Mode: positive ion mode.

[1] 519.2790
ions = {80.051: 6.1, 87.044: (8.4, "C4H7O2+"), 89.059: (33.1, "C4H9O2+"), 90.065: 5.8, 102.068: 15.0, 124.080: 13.0, 131.070: (7.6, "C6H11O3+"), 133.086: (61.1, "C6H13O3+"), 135.101: (5.3, "C6H15O3+"), 145.071: 6.3, 155.099: 17.9, 165.071: 5.0, 173.086: 5.2, 177.111: 45.0, 186.118: 4.9, 190.113: 5.3, 199.127: 38.3, 219.121: 9.2, 221.139: (25.3, "C10H21O5+"), 244.206: 6.6, 265.165: (6.4, "C12H25O6+"), 276.157: 5.0, 282.193: 5.2, 294.836: 6.4, 326.152: 6.4, 426.697: 5.3, 516.326: 6.6, 519.282: (100.0, "precursor")}
Call: Best ion formula, uncertain: C25H43O11+. This scan alone may not settle the call. Estimated probability 0.83. RT 236 s.
Possible structures for C25H42O11 [M+H]+ (probability): O=Cc1ccc(OCCOCCOCCOCCOCCOCCOCCOCCOCCO)cc1 (15%); not listed (85%)

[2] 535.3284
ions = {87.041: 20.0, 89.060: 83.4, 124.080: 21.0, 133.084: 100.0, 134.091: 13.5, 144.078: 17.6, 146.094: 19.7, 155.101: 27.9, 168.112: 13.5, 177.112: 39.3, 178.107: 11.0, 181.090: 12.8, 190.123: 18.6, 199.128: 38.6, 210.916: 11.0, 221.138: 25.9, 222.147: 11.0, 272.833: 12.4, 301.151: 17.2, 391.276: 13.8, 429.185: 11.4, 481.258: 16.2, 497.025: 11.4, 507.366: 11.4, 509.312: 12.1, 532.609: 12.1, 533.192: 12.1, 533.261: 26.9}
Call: Best ion formula, uncertain: C30H47O8+. This scan alone may not settle the call. Some main peaks are unassigned, so the spectrum may be mixed. RT 239 s.

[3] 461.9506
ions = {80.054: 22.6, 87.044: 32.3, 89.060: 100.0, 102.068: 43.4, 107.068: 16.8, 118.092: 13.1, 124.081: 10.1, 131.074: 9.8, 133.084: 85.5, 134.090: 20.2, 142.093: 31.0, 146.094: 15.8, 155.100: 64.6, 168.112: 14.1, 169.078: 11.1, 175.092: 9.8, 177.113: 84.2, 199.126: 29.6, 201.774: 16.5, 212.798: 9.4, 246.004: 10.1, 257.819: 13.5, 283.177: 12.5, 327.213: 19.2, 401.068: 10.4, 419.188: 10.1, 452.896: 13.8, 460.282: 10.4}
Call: Fragments with one fitting formula: 168.112 C8H14N3O+, 89.060 C4H9O2+, 87.044 C4H7O2+. Possible markers: 89.060 (polyethylene glycol unit). No formula scored well. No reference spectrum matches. RT 231 s.

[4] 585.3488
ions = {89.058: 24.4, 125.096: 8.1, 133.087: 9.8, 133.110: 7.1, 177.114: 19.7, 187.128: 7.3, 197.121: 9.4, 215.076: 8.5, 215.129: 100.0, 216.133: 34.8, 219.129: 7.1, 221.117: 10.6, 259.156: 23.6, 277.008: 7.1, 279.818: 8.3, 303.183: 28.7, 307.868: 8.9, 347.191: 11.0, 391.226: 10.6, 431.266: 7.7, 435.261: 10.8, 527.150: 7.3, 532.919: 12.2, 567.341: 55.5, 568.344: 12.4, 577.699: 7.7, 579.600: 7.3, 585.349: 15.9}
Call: Best ion formula, uncertain: C27H53O13+. This scan alone may not settle the call. RT 239 s.

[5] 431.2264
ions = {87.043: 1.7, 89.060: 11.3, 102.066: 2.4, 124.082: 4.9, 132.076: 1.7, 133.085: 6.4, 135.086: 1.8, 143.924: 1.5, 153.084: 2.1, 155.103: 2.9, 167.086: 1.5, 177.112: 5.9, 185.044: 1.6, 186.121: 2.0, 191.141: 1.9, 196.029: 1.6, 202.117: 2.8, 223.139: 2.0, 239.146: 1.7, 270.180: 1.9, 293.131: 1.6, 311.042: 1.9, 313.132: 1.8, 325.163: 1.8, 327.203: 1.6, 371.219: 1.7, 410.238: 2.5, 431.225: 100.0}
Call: Fragments with one fitting formula: 89.060 C4H9O2+, 87.043 C4H7O2+. Possible markers: 89.060 (polyethylene glycol unit). No formula scored well. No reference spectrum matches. RT 227 s.

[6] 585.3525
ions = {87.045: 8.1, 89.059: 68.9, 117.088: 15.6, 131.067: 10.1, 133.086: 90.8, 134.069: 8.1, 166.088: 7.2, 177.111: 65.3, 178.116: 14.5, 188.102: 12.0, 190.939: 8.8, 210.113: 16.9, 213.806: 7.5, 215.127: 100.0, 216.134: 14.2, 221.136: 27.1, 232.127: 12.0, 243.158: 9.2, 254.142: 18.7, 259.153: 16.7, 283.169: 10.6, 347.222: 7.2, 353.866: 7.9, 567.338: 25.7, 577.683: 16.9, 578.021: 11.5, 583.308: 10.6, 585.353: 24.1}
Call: Fragments with one fitting formula: 89.059 C4H9O2+. Possible markers: 89.059 (polyethylene glycol unit). No formula scored well. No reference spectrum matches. RT 241 s.

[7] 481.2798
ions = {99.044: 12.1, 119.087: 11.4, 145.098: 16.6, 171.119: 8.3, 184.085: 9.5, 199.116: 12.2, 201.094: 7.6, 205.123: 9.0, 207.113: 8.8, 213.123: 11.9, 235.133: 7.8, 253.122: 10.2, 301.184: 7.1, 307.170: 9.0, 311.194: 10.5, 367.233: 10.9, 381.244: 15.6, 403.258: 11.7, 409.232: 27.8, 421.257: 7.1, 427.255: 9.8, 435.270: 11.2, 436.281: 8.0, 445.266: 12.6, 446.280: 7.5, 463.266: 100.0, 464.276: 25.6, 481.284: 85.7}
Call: Fragments with one fitting formula: 99.044 C5H7O2+. No formula scored well. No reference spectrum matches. RT 237 s.

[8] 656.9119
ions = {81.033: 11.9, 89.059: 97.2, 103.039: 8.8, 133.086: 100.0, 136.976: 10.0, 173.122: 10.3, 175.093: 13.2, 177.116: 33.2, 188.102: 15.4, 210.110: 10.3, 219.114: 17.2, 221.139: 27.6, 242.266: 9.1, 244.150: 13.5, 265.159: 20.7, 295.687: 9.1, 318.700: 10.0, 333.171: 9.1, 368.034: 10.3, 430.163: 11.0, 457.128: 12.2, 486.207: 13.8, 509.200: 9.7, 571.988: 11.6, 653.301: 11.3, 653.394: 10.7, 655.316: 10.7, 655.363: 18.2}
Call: Fragments with one fitting formula: 133.086 C6H13O3+, 103.039 C4H7O3+, 89.059 C4H9O2+. Possible markers: 133.086 (polyethylene glycol unit), 89.059 (polyethylene glycol unit). No formula scored well. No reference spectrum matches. RT 229 s.

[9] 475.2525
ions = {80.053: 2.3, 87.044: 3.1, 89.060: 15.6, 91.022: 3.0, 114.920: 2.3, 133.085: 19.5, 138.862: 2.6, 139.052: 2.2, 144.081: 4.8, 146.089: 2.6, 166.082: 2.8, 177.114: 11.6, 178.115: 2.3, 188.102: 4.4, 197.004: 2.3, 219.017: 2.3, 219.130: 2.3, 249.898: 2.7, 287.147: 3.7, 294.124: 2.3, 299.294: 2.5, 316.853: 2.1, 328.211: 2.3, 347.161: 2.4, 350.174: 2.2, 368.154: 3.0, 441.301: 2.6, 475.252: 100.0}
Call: Best ion formula, uncertain: C21H40NaO10+. Another ion of the same compound would help confirm this. RT 231 s.

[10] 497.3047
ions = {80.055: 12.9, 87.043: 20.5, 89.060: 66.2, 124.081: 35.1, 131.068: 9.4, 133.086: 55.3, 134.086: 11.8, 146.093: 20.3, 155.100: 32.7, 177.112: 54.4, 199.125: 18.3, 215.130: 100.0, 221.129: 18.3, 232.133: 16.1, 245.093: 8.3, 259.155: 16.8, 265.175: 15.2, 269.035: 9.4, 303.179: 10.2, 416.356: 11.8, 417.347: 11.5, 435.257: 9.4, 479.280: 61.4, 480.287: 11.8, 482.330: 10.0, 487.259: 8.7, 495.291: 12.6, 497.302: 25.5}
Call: Losses from the precursor: SO3 to 417.347. Fragments with one fitting formula: 89.060 C4H9O2+, 87.043 C4H7O2+. Possible markers: 89.060 (polyethylene glycol unit). No formula scored well. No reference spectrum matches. RT 234 s.

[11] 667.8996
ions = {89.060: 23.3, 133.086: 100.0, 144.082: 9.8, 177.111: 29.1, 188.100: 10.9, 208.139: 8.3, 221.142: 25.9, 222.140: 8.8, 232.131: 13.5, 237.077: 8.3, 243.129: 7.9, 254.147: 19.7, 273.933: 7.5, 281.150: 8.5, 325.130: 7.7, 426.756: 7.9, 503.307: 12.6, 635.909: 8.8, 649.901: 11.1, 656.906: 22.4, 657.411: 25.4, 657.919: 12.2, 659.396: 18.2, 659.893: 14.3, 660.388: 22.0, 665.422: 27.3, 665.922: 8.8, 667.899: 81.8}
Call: Fragments with one fitting formula: 133.086 C6H13O3+, 89.060 C4H9O2+. Possible markers: 133.086 (polyethylene glycol unit), 89.060 (polyethylene glycol unit). No formula scored well. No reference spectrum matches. RT 228 s.

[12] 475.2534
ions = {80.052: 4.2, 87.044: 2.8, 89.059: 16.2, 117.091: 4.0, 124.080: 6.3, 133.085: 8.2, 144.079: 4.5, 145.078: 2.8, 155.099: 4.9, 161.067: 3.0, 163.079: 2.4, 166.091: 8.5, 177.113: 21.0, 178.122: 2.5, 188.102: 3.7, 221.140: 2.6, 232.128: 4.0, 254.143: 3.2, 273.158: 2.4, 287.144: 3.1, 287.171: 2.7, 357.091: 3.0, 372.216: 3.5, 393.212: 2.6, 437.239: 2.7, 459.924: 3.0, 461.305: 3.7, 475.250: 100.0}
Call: Fragments with one fitting formula: 117.091 C6H13O2+, 89.059 C4H9O2+, 87.044 C4H7O2+. Possible markers: 89.059 (polyethylene glycol unit). No formula scored well. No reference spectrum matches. RT 231 s.

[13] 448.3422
ions = {102.069: 4.5, 128.068: 4.6, 146.019: 2.1, 161.129: 7.4, 246.156: 2.4, 261.996: 2.0, 271.210: 2.7, 428.317: 4.3, 430.333: (100.0, "C27H44NO3+ (H2O lost)"), 431.335: 32.6, 432.339: 10.1, 444.258: 2.4, 448.343: (28.5, "precursor")}
Call: Ion formula C27H46NO4+; adduct and structure open. Class: Steroids and steroid derivatives. This scan alone may not settle the call. Estimated probability 0.98. RT 236 s.

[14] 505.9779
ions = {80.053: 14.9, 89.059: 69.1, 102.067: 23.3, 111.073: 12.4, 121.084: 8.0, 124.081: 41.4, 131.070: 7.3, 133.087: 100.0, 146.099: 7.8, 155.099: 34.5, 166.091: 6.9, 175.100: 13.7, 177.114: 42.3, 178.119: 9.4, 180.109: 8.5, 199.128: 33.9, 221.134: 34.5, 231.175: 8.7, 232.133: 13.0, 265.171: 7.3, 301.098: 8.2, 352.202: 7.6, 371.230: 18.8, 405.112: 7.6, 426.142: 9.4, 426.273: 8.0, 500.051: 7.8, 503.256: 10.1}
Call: Fragments with one fitting formula: 131.070 C6H11O3+, 89.059 C4H9O2+. Possible markers: 89.059 (polyethylene glycol unit). No formula scored well. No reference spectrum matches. RT 236 s.

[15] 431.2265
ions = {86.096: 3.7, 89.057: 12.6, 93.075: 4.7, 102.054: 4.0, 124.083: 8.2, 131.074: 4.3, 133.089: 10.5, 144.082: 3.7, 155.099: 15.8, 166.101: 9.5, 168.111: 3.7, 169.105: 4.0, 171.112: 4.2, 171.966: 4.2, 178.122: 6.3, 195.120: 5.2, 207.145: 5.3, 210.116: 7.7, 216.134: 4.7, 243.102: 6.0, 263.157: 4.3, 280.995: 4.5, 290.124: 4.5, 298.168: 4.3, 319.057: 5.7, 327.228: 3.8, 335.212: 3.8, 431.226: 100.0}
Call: Fragments with one fitting formula: 102.054 C4H8NO2+, 86.096 C5H12N+. Possible markers: 86.096 (leucine or isoleucine immonium). No formula scored well. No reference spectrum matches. RT 229 s.

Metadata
Organism or sample type: Homo sapiens
Acquired on: maXis impact HD
Sample: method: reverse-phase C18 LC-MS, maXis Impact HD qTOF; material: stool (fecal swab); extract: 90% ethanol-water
Project: American Gut Phase 1 - Metabolomics
Tags: human, stool, fecal, metabolome
Repository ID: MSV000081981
